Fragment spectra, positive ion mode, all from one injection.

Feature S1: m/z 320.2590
91.0542 | 999 <C7H7+> / 228.1965 | 158 <C13H26NO2+ (C7H8 lost)> / 228.2329 | 119 <C14H30NO+ (C6H4O lost)>
320.2582 | 110 <precursor> / 136.0614 | 44 / 196.9904 | 40
Annotation: C20H34NO2+; most likely C20H34NO2 as [M]+. No structure assigned. RT = 427 s.
Candidates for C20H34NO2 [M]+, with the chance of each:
  C[N+](C)(CCCCCCCCCCC(=O)O)Cc1ccccc1 (in silico) (0.20)
  other (0.80)

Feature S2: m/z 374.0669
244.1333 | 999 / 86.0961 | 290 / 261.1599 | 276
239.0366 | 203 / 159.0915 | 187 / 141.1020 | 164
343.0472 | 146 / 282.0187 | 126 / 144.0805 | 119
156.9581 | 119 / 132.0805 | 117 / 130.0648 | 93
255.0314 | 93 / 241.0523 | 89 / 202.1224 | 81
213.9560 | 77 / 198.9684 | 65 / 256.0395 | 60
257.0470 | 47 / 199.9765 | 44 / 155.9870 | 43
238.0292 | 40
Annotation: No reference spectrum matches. No confident formula. Low-mass fragments fit 159.0915 C10H11N2+, 144.0805 C10H10N+, 141.1020 C7H13N2O+, 132.0805 C9H10N+, 130.0648 C9H8N+, 86.0961 C5H12N+. Often a marker: 159.0915 (tryptophan immonium), 86.0961 (leucine or isoleucine immonium); isomers are possible. RT = 428 s

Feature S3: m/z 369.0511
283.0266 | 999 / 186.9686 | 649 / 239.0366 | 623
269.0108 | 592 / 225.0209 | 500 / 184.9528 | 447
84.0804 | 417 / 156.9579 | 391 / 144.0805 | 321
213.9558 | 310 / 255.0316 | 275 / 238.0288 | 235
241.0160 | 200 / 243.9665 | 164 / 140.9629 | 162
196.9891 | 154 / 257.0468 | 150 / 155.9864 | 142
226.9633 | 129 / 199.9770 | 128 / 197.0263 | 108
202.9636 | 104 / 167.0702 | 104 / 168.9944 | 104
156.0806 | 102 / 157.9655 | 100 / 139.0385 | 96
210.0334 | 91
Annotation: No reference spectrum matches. No confident formula. Low-mass fragments fit 156.0806 C11H10N+, 144.0805 C10H10N+, 84.0804 C5H10N+. Often a marker: 84.0804 (lysine or pipecolate immonium); isomers are possible. RT = 428 s

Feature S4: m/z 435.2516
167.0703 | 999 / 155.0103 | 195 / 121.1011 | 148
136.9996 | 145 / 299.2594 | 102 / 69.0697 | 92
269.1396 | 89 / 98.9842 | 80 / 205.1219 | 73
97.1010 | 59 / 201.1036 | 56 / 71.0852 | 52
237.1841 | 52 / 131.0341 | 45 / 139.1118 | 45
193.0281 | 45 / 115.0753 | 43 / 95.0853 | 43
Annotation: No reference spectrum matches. Candidate ion formulas, none certain: C21H40O7P+ (89% of fragment height). If right, neutral C21H39O7P, [M+H]+. Assuming C21H40O7P+: assigned ions: 237.1841 C15H25O2+, 205.1219 C13H17O2+, 167.0703 C9H11O3+, 155.0103 C3H8O5P+, 139.1118 C9H15O+, 136.9996 C3H6O4P+, 131.0341 C5H7O4+, 121.1011 C9H13+, 115.0753 C6H11O2+, 98.9842 H4O4P+, 97.1010 C7H13+, 95.0853 C7H11+, 71.0852 C5H11+, 69.0697 C5H9+. RT = 429 s

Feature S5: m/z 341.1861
84.0807 | 999 <C5H10N+> / 309.1612 | 176 / 324.2183 | 139
154.1228 | 128 <C9H16NO+ (C11H9NO2 lost)> / 213.9567 | 106 / 255.0321 | 102
277.1347 | 90 / 130.0863 | 89 <C6H12NO2+> / 294.1382 | 64
249.1396 | 58 / 171.1494 | 47 <C9H19N2O+ (C11H6O2 lost)> / 241.0168 | 47
210.9695 | 41
Annotation: C20H25N2O3+; most likely C20H24N2O3 as [M+H]+. No structure assigned. RT = 430 s

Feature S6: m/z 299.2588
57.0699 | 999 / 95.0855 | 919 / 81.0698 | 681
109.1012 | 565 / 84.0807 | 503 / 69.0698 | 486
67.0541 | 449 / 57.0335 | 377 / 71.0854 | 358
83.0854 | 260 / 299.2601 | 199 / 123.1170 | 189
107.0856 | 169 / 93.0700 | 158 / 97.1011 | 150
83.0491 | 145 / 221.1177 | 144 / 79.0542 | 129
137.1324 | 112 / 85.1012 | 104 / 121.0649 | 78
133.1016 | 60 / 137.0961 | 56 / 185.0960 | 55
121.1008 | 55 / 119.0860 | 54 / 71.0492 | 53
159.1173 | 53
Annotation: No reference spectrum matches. No confident formula. Low-mass fragments fit 137.1324 C10H17+, 123.1170 C9H15+, 109.1012 C8H13+, 97.1011 C7H13+, 95.0855 C7H11+, 93.0700 C7H9+, 85.1012 C6H13+, 84.0807 C5H10N+, 83.0854 C6H11+, 83.0491 C5H7O+, 81.0698 C6H9+, 79.0542 C6H7+, 71.0854 C5H11+, 71.0492 C4H7O+, 69.0698 C5H9+, 67.0541 C5H7+, 57.0699 C4H9+, 57.0335 C3H5O+. Often a marker: 84.0807 (lysine or pipecolate immonium); isomers are possible. RT = 431 s

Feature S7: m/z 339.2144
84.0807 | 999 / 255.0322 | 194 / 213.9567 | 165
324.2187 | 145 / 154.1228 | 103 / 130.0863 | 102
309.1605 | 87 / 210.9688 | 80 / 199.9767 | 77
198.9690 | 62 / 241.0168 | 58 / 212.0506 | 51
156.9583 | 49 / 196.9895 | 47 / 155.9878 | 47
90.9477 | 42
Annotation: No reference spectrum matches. No confident formula. Low-mass fragments fit 154.1228 C9H16NO+, 130.0863 C6H12NO2+, 84.0807 C5H10N+. Often a marker: 84.0807 (lysine or pipecolate immonium); isomers are possible. RT = 431 s

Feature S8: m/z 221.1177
81.0696 | 999 <C6H9+ (C7H8O3 lost)> / 153.0546 | 868 <C8H9O3+ (C5H8 lost)> / 97.0646 | 852 <C6H9O+ (C7H8O2 lost)>
79.0540 | 398 <C6H7+ (C7H10O3 lost)> / 109.0646 | 364 <C7H9O+ (C6H8O2 lost)> / 93.0696 | 199 <C7H9+ (C6H8O3 lost)>
55.0541 | 188 <C4H7+ (C9H10O3 lost)> / 99.0438 | 160 <C5H7O2+ (C8H10O lost)> / 67.0540 | 126 <C5H7+ (C8H10O3 lost)>
91.0540 | 125 <C7H7+ (C6H10O3 lost)> / 105.0697 | 116 <C8H9+ (C5H8O3 lost)> / 107.0854 | 106 <C8H11+ (C5H6O3 lost)>
83.0490 | 98 <C5H7O+ (C8H10O2 lost)> / 69.0696 | 94 <C5H9+ (C8H8O3 lost)> / 95.0854 | 94 <C7H11+ (C6H6O3 lost)>
55.0177 | 65 <C3H3O+ (C10H14O2 lost)> / 53.0385 | 62 <C4H5+ (C9H12O3 lost)> / 95.0490 | 62 <C6H7O+ (C7H10O2 lost)>
71.0489 | 56 <C4H7O+ (C9H10O2 lost)> / 131.0854 | 55 <C10H11+ (C3H6O3 lost)> / 141.0548 | 54 <C7H9O3+ (C6H8 lost)>
119.0856 | 46 <C9H11+ (C4H6O3 lost)> / 121.0647 | 43 <C8H9O+ (C5H8O2 lost)> / 109.1009 | 40 <C8H13+ (C5H4O3 lost)>
Annotation: C13H17O3+; most likely C13H16O3 as [M+H]+. No structure assigned. RT = 431 s

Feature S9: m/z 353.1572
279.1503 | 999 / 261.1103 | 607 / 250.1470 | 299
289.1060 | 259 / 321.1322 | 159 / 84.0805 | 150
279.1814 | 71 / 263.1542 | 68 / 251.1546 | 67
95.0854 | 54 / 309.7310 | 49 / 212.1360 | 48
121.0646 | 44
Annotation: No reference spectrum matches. No confident formula. Low-mass fragments fit 95.0854 C7H11+, 84.0805 C5H10N+. Often a marker: 84.0805 (lysine or pipecolate immonium); isomers are possible. RT = 432 s

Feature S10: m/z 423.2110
423.2122 | 999 <precursor> / 123.0528 | 579 <C4H8N2NaO+> / 295.1517 | 188 <C14H24NaO5+ (C5H8N2O2 lost)>
378.1915 | 120 / 291.1352 | 94 / 281.0759 | 86
406.1854 | 48 / 364.7086 | 44 / 335.0592 | 41
118.0979 | 38 / 281.9680 | 36 / 231.8898 | 34
Annotation: C19H32N2NaO7+; most likely C19H32N2O7 as [M+Na]+. No structure assigned. Another ion of the same compound would help confirm this. RT = 433 s

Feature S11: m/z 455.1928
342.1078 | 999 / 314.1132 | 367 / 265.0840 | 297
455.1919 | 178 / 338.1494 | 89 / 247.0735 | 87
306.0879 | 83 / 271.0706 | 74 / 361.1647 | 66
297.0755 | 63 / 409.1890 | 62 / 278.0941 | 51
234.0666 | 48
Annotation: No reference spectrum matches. Candidate ion formulas, none certain: C23H27N4O6+ (87% of fragment height). If right, neutral C23H26N4O6, [M+H]+. Assuming C23H27N4O6+: assigned ions: 342.1078 C17H16N3O5+, 338.1494 C19H20N3O3+, 314.1132 C16H16N3O4+, 306.0879 C17H12N3O3+, 297.0755 C17H13O5+, 271.0706 C14H11N2O4+, 234.0666 C14H8N3O+. RT = 434 s

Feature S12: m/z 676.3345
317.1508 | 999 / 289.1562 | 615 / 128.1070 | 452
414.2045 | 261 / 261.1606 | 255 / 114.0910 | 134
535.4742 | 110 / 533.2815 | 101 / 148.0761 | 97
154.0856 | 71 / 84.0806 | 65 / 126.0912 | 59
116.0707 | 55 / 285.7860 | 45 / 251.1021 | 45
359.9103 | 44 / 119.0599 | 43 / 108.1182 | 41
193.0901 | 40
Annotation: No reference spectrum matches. No confident formula. Low-mass fragments fit 128.1070 C7H14NO+, 126.0912 C7H12NO+, 116.0707 C5H10NO2+, 84.0806 C5H10N+. RT = 435 s

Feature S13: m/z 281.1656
137.0962 | 999 <C9H13O+ (C9H8N2 lost)> / 109.1011 | 879 <C8H13+ (C10H8N2O lost)> / 67.0541 | 521 <C5H7+>
81.0697 | 415 <C6H9+> / 281.1664 | 347 <precursor> / 237.1393 | 287 <C16H17N2+ (C2H4O lost)>
151.1117 | 203 <C10H15O+ (C8H6N2 lost)> / 133.1009 | 187 <C10H13+ (C8H8N2O lost)> / 95.0856 | 170 <C7H11+ (C11H10N2O lost)>
93.0698 | 156 <C7H9+ (C11H12N2O lost)> / 123.1168 | 155 <C9H15+ (C9H6N2O lost)> / 253.1353 | 141
91.0541 | 133 <C7H7+ (C11H14N2O lost)> / 181.0763 | 123 <C12H9N2+ (C6H12O lost)> / 213.1028 | 118 <C13H13N2O+ (C5H8 lost)>
119.0854 | 118 <C9H11+ (C9H10N2O lost)> / 85.0282 | 105 / 69.0698 | 103 <C5H9+>
105.0690 | 101 <C8H9+ (C10H12N2O lost)> / 79.0539 | 98 <C6H7+> / 123.0438 | 79
221.1167 | 78 / 95.0489 | 72 <C6H7O+ (C12H14N2 lost)> / 109.0646 | 70 <C7H9O+ (C11H12N2 lost)>
131.0861 | 69 <C10H11+ (C8H10N2O lost)> / 137.1332 | 68 <C10H17+ (C8H4N2O lost)> / 71.0490 | 63 <C4H7O+>
143.0334 | 55
Annotation: C18H21N2O+; most likely C18H20N2O as [M+H]+. No structure assigned. RT = 436 s.
Candidates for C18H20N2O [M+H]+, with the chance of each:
  2-cyclohexyl-N-quinolin-8-ylprop-2-enamide, C=C(C(=O)Nc1cccc2cccnc12)C1CCCCC1 (0.18)
  3-cyclohexyl-1-(4-phenylimidazol-1-yl)prop-2-en-1-one, O=C(C=CC1CCCCC1)n1cnc(-c2ccccc2)c1 (0.03)
  other (0.79)

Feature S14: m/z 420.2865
120.0808 | 999 <C8H10N+> / 72.0807 | 842 <C4H10N+> / 219.1495 | 531 <C13H19N2O+>
174.1490 | 477 <C9H20NO2+> / 247.1443 | 83 <C14H19N2O2+ (C9H19NO2 lost)> / 321.2178 | 74 <C18H29N2O3+ (C5H9NO lost)>
Annotation: C23H38N3O4+; most likely C23H37N3O4 as [M+H]+. No structure assigned. RT = 436 s

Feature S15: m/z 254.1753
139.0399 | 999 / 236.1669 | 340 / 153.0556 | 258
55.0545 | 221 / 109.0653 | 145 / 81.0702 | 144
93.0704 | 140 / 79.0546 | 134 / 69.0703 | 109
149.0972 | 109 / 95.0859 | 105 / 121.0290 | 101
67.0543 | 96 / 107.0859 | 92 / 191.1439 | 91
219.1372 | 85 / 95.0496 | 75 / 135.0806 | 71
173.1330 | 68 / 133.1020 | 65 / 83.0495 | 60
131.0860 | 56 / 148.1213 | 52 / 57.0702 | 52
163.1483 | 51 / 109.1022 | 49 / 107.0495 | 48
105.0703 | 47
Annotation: Composition C14H24NO3+; not identified further. RT = 438 s

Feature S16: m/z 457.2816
144.0807 | 999 <C10H10N+> / 171.0918 | 786 <C11H11N2+> / 284.1769 | 276 <C19H24O2+•>
182.0599 | 167 <C12H8NO+> / 269.1873 | 112 <C17H23N3+•> / 312.1721 | 92
86.0962 | 90 <C5H12N+> / 84.0806 | 87 <C5H10N+> / 146.1173 | 85 <C7H16NO2+>
213.1236 | 78 <C10H17N2O3+> / 141.1023 | 74 <C7H13N2O+> / 126.0912 | 70 <C7H12NO+>
199.0867 | 68 <C12H11N2O+> / 156.1018 | 67 <C8H14NO2+> / 259.2019 | 63 <C13H27N2O3+ (C12H10N2O lost)>
295.1451 | 51 <C18H19N2O2+ (C7H18N2O2 lost)> / 297.1812 | 49 <C15H25N2O4+ (C10H12N2 lost)> / 267.1497 | 47 <C17H19N2O+ (C8H18N2O3 lost)>
Annotation: Ion formula probably C25H37N4O4+. RT = 439 s

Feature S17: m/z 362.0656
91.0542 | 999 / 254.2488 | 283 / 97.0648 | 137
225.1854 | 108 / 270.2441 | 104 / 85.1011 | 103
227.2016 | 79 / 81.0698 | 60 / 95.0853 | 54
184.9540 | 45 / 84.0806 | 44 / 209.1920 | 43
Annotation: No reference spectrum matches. Candidate ion formulas, none certain: C12H16N3O8S+ (56% of fragment height). Low-mass fragments fit 97.0648 C6H9O+, 95.0853 C7H11+, 91.0542 C7H7+, 85.1011 C6H13+, 81.0698 C6H9+. Often a marker: 91.0542 (benzyl or tropylium); isomers are possible. RT = 440 s

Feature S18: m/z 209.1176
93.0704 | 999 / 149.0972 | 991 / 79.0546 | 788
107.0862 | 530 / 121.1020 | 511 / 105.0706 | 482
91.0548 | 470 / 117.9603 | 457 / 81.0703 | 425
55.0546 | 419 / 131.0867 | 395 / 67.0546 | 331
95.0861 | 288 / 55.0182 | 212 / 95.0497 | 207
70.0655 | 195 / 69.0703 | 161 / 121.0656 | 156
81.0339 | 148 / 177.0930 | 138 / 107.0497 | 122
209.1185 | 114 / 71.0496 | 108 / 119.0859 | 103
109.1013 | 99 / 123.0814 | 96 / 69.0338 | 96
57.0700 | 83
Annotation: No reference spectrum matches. No confident formula. Mass differences fit C2H4O2 to 149.0972. Low-mass fragments fit 119.0859 C9H11+, 109.1013 C8H13+, 107.0497 C7H7O+, 95.0861 C7H11+, 95.0497 C6H7O+, 93.0704 C7H9+, 91.0548 C7H7+, 81.0703 C6H9+, 81.0339 C5H5O+, 79.0546 C6H7+, 71.0496 C4H7O+, 70.0655 C4H8N+, 69.0703 C5H9+, 69.0338 C4H5O+, 67.0546 C5H7+, 57.0700 C4H9+, 55.0546 C4H7+, 55.0182 C3H3O+. Often a marker: 91.0548 (benzyl or tropylium), 70.0655 (proline immonium); isomers are possible. RT = 441 s

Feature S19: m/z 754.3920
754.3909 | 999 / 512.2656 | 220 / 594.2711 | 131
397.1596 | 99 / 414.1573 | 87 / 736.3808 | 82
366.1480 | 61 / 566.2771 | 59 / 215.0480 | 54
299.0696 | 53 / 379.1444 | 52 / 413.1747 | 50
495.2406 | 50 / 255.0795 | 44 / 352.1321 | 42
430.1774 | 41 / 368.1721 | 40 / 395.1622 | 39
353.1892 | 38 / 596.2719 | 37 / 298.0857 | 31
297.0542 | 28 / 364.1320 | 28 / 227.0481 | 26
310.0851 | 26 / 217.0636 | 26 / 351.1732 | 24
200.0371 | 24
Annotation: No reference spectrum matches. Candidate ion formulas, none certain: C40H56N3O11+ (95% of fragment height). Mass differences fit H2O to 736.3808. RT = 442 s

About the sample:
Source: Streptomyces coelicolor
Mass spectrometer: Orbitrap ID-X
Extract: butanol
Method: Orbitrap ID-X LC-MS/MS
Data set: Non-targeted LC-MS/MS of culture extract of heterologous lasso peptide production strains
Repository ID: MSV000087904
